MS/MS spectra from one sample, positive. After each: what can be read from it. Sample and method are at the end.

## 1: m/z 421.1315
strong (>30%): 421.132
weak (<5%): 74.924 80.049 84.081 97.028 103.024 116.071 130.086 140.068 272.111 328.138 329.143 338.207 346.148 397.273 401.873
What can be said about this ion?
Small ions: 130.086 C6H12NO2+, 116.071 C5H10NO2+, 97.028 C5H5O2+, 84.081 C5H10N+, 80.049 C5H6N+. Possible markers: 84.081 (lysine or pipecolate immonium). RT 26 s.

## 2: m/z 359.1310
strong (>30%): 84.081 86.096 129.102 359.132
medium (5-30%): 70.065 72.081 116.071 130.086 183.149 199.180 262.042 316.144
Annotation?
Tentative formulas, best first: C12H19N6O7+ 0.22. Small ions: 130.086 C6H12NO2+, 129.102 C6H13N2O+, 116.071 C5H10NO2+, 86.096 C5H12N+, 84.081 C5H10N+, 72.081 C4H10N+, 70.065 C4H8N+. Possible markers: 86.096 (leucine or isoleucine immonium), 84.081 (lysine or pipecolate immonium), 70.065 (proline immonium). RT 41 s.

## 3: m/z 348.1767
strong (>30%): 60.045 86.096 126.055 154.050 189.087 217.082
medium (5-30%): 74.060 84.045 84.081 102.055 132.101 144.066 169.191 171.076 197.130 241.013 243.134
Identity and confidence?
Tentatively Ser-Glu-Ile, CCC(C)C(NC(=O)C(CCC(=O)O)NC(=O)C(N)CO)C(=O)O or a related isomer (C14H25N3O7, [M+H]+). (p = 0.52). RT 46 s.
Fragment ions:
- 243.134 = C11H19N2O4+ (loss of C3H7NO3)
- 217.082 = C8H13N2O5+ (loss of C6H13NO2)
- 189.087 = C7H13N2O4+ (loss of C7H13NO3)
- 171.076 = C7H11N2O3+ (loss of C7H15NO4)
- 154.050 = C7H8NO3+ (loss of C7H18N2O4)
- 144.066 = C6H10NO3+
- 132.101 = C6H14NO2+
- 126.055 = C6H8NO2+
- 102.055 = C4H8NO2+
- 86.096 = C5H12N+
- 84.081 = C5H10N+
- 84.045 = C4H6NO+
- 74.060 = C3H8NO+
- 60.045 = C2H6NO+
Candidates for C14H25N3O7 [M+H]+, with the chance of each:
- Ser-Glu-Leu, CC(C)CC(NC(=O)C(CCC(=O)O)NC(=O)C(N)CO)C(=O)O 0.24
- Ser-Glu-Ile, CCC(C)C(NC(=O)C(CCC(=O)O)NC(=O)C(N)CO)C(=O)O 0.07
- not listed 0.69

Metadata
Species: Rattus norvegicus
MS platform: maXis
Sample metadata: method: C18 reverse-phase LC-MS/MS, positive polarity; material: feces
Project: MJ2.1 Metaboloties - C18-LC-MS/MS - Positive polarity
